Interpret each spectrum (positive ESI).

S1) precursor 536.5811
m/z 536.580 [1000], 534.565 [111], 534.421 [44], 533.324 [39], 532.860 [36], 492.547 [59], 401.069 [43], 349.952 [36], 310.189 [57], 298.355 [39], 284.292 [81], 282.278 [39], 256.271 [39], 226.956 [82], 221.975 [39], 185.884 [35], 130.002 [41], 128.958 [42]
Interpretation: Best ion formula, uncertain: C36H74NO+. A better scan would help confirm this. It comes off at 12.1 min.

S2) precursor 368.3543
m/z 368.353 [1000] precursor, 366.139 [47], 352.268 [49], 327.346 [101], 326.341 [383] C21H44NO+, 326.064 [42], 324.327 [46] C21H42NO+, 320.860 [66], 312.330 [104] C20H42NO+, 308.331 [105] C21H42N+, 301.179 [74], 283.323 [55], 282.316 [719] C19H40N+, 256.867 [45], 215.906 [59], 215.000 [44], 184.892 [46], 147.113 [66]
Interpretation: Best ion formula, uncertain: C23H46NO2+. It comes off at 11.2 min.

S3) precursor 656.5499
m/z 656.544 [1000] precursor, 654.390 [116], 525.571 [91], 464.514 [95] C32H66N+, 447.351 [414], 446.351 [771] C24H48NO6+, 431.919 [104], 429.337 [156], 428.331 [275], 384.342 [93], 341.272 [157], 310.303 [85], 285.240 [85] C17H33O3+, 253.877 [89], 236.150 [634] C10H22NO5+, 226.950 [116], 158.965 [97], 156.991 [89]
Interpretation: Best ion formula, uncertain: C38H74NO7+. It comes off at 12.3 min.

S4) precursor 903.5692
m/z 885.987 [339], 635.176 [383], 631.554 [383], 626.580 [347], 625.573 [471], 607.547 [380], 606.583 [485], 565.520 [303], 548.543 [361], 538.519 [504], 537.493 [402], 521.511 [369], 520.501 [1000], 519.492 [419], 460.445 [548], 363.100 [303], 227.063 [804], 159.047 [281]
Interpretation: Best ion formula, uncertain: C55H75N4O7+. A better scan would help confirm this. It comes off at 11.8 min.

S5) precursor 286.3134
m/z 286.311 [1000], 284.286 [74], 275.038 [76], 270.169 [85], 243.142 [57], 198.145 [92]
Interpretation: Best ion formula, uncertain: C18H40NO+. A better scan would help confirm this. It comes off at 9.9 min.

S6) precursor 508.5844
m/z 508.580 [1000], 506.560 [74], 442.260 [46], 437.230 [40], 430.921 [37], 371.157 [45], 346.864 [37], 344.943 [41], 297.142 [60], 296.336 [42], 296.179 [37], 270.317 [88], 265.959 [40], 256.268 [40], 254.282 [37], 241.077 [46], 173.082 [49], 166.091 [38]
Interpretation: Best ion formula, uncertain: C35H74N+. A better scan would help confirm this. It comes off at 11.4 min.

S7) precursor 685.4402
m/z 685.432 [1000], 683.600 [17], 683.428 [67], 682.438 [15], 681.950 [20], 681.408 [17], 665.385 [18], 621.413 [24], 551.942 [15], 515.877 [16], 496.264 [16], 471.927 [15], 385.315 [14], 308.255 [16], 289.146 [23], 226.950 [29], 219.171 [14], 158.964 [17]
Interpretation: Composition C42H63NaO4P+; not identified further. Another ion of the same compound would help confirm this. It comes off at 12.4 min.

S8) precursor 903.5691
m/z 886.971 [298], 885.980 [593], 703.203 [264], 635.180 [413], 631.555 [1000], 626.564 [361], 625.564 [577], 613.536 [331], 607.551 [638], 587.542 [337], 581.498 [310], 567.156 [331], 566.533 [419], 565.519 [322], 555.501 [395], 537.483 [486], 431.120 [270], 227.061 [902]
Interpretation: Best ion formula, uncertain: C55H75N4O7+. A better scan would help confirm this. It comes off at 11.7 min.

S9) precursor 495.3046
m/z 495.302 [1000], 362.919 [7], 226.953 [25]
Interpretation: Composition C29H45NaO3P+; not identified further. Another ion of the same compound would help confirm this. It comes off at 10.1 min.

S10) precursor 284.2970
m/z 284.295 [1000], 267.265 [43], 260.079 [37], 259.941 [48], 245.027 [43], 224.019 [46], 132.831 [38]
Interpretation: Best ion formula, uncertain: C18H38NO+. A better scan would help confirm this. It comes off at 10.5 min.

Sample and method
Organism or sample type: Cyanobacteria
Mass spectrometer: maXis
Preparation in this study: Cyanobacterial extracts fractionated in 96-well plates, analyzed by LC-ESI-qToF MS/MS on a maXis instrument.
Method: LC-ESI-qToF MS/MS, maXis
Dataset: Cyanobacteria
